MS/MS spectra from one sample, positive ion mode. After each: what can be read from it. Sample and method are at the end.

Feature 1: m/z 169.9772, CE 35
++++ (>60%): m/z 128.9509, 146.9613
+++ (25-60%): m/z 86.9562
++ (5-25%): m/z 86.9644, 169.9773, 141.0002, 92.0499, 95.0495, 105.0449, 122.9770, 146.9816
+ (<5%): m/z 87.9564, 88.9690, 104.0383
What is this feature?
Likely inorganic or metal-containing ion. RT = 13.4 min

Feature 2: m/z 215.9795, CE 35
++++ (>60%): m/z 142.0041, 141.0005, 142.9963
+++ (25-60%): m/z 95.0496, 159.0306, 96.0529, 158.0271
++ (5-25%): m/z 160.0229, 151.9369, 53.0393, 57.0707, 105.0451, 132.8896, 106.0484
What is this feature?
No confident formula. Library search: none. The spectrum may be mixed. RT = 13.5 min

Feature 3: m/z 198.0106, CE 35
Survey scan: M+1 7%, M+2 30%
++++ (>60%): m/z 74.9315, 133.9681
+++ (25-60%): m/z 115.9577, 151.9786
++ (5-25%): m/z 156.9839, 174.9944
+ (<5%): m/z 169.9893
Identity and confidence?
Likely inorganic or metal-containing ion. RT = 13.5 min

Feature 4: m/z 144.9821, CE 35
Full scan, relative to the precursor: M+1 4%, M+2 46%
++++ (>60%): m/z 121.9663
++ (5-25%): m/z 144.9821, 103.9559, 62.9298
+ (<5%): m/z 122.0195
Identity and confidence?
Likely inorganic or metal-containing ion. RT = 13.4 min

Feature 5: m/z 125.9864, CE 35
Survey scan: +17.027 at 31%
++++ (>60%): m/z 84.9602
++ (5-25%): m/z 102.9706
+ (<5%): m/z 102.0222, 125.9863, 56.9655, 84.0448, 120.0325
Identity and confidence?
Likely calcium adduct ion: CaC3H4NO2+. RT = 13.5 min

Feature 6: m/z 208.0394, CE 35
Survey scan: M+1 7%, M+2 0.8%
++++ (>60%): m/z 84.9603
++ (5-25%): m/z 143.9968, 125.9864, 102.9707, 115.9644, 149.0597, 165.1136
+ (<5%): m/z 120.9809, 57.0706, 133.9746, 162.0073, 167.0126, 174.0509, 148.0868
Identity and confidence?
Likely calcium adduct ion: CaC7H10N3O2+. RT = 13.4 min

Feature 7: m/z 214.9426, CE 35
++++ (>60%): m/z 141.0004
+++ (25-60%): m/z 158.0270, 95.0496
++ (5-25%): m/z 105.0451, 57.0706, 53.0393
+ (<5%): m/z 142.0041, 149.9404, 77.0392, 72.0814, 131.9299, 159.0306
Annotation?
No confident formula. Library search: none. The spectrum may be mixed. RT = 13.5 min

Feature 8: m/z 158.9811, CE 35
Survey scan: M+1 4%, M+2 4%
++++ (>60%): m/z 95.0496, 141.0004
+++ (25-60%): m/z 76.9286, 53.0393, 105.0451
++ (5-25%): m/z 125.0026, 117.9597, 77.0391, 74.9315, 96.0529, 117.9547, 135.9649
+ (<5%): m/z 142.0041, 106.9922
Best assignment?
No confident formula. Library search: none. RT = 13.5 min

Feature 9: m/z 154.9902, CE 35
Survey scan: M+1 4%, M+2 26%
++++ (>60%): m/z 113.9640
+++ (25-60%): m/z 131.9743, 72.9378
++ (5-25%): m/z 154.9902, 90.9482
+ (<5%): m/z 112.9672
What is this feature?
Likely inorganic or metal-containing ion. RT = 13.4 min

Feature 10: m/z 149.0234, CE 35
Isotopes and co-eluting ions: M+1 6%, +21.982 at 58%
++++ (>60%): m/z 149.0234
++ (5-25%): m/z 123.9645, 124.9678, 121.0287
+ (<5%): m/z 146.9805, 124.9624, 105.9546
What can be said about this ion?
Tentative composition C8H5O3+. RT = 13.4 min

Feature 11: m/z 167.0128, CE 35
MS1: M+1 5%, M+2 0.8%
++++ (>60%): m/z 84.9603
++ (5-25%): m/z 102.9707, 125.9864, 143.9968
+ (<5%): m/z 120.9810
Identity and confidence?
Likely inorganic or metal-containing ion. RT = 13.4 min

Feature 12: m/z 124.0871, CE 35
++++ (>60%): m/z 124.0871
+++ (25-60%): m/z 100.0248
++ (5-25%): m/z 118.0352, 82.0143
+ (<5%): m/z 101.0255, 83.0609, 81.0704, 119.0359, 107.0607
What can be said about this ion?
Ion C6H10N3+, likely [M+H]+ of C6H9N3; structure open. The spectrum may be mixed. RT = 13.4 min

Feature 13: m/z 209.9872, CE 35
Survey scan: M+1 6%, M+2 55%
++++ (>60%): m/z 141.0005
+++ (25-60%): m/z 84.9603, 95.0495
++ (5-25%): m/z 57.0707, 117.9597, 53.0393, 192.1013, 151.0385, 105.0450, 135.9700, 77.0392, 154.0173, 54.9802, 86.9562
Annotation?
No confident formula. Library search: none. RT = 13.5 min

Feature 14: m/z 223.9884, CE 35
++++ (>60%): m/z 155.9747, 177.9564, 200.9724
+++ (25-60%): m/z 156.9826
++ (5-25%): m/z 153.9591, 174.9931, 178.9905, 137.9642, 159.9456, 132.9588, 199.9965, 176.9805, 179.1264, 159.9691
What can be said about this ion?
Likely inorganic or metal-containing ion. RT = 13.5 min

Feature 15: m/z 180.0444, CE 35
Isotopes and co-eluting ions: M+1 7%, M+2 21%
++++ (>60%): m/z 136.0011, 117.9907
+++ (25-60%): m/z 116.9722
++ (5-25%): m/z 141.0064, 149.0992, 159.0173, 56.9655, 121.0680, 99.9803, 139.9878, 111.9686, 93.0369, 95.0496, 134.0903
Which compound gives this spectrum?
Likely calcium adduct ion: CaC6H10N3O+. This scan alone may not settle the call. RT = 13.4 min

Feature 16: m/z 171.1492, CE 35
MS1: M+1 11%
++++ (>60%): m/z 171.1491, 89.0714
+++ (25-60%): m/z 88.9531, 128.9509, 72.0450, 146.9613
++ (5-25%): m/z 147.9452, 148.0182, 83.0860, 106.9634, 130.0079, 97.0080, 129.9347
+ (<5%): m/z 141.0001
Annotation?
Tentatively 3-Cyclohexyl-1,1-dimethylurea, CN(C)C(=O)NC1CCCCC1 (C9H18N2O, [M+H]+). RT = 13.4 min

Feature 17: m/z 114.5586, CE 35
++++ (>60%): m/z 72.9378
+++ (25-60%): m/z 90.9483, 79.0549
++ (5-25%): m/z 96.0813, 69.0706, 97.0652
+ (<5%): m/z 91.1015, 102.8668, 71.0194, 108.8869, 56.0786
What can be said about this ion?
No confident formula. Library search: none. The spectrum may be mixed. RT = 13.4 min

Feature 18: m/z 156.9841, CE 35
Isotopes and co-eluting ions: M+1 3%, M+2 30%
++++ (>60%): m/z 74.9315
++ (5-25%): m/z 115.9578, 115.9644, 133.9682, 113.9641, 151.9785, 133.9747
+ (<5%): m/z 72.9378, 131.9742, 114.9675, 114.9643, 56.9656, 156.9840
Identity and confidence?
Likely inorganic or metal-containing ion. RT = 13.4 min

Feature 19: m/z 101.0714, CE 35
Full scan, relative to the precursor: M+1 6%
++++ (>60%): m/z 59.0611 [C2H7N2+ (loss of C2H2O)]
+++ (25-60%): m/z 83.0861
++ (5-25%): m/z 55.0550, 58.0295 [C2H4NO+ (loss of C2H5N)], 101.0714 [C4H9N2O+ (precursor)], 69.0342
+ (<5%): m/z 60.0451 [C2H6NO+ (loss of C2H3N)], 51.0111
What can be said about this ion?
Ion C4H9N2O+, likely [M+H]+ of C4H8N2O; structure open. Likely class: Carboxylic acids and derivatives. RT = 13.4 min.
Structure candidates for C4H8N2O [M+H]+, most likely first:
  CC(=O)N(C)C=N (in silico): 0.20
  not listed: 0.80

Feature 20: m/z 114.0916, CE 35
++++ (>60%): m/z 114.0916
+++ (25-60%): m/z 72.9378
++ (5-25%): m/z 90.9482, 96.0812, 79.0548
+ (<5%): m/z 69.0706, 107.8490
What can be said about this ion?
Ion C6H12NO+, likely [M+H]+ of C6H11NO; structure open. The spectrum may be mixed. RT = 13.5 min

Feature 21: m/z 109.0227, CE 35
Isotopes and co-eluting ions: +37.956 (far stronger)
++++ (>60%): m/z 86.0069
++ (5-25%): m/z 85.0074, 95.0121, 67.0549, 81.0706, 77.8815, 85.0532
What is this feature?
No confident formula. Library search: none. RT = 13.5 min

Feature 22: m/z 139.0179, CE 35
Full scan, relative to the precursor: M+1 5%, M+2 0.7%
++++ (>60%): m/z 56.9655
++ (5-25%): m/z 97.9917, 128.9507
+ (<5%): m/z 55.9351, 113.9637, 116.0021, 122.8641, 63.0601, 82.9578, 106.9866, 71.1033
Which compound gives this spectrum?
Likely inorganic or metal-containing ion. RT = 13.4 min

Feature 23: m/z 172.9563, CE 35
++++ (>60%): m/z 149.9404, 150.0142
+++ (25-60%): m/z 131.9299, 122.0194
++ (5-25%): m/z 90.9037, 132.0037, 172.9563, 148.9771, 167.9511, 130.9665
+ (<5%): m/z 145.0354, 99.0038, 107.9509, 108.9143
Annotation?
Likely inorganic or metal-containing ion. This scan alone may not settle the call. The spectrum may be mixed. RT = 13.5 min

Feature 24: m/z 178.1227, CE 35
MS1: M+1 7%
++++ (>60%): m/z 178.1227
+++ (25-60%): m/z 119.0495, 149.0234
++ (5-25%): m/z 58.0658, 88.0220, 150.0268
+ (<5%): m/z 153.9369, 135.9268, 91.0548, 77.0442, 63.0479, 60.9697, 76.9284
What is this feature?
Tentative composition C11H16NO+. RT = 13.4 min

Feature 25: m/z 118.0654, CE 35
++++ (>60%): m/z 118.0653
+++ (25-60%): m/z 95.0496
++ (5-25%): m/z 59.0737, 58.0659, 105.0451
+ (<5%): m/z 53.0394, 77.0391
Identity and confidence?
Composition C8H8N+; not identified further. The spectrum may be mixed. RT = 13.4 min

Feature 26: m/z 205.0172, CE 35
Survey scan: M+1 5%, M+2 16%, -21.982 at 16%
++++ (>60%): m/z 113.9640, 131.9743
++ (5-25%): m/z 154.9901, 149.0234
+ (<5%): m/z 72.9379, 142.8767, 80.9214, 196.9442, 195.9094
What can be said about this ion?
Likely inorganic or metal-containing ion. RT = 13.4 min

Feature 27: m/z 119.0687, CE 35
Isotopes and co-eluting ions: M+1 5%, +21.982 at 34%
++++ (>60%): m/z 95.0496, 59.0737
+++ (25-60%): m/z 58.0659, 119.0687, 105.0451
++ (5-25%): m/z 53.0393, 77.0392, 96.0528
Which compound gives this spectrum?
Composition C8H8N+; not identified further. The selected precursor is its M+1 isotope peak. RT = 13.5 min

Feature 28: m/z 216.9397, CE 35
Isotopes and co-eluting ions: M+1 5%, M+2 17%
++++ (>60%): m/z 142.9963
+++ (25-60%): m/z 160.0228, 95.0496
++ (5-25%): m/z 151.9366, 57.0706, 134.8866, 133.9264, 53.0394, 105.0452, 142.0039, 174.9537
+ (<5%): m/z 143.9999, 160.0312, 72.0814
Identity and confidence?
No confident formula. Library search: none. RT = 13.4 min

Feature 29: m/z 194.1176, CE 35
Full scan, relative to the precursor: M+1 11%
++++ (>60%): m/z 194.1175 [C11H16NO2+ (precursor)]
+++ (25-60%): m/z 135.0441 [C8H7O2+ (loss of C3H9N)]
++ (5-25%): m/z 58.0659 [C3H8N+]
+ (<5%): m/z 176.0705, 130.0169
What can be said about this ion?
Tentatively (4-carboxyphenyl)methyl-trimethylazanium, C[N+](C)(C)Cc1ccc(C(=O)O)cc1 (C11H16NO2, [M]+). RT = 13.5 min.
Structure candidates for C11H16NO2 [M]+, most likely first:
  (4-carboxyphenyl)methyl-trimethylazanium, C[N+](C)(C)Cc1ccc(C(=O)O)cc1: 0.58
  (3-carboxyphenyl)methyl-trimethylazanium, C[N+](C)(C)Cc1cccc(C(=O)O)c1: 0.06
  not listed: 0.36

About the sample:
MS platform: Thermo Q Exactive HF hybrid Orbitrap
Run type: pooled QC
Sample: material: Phytoplankton
Project: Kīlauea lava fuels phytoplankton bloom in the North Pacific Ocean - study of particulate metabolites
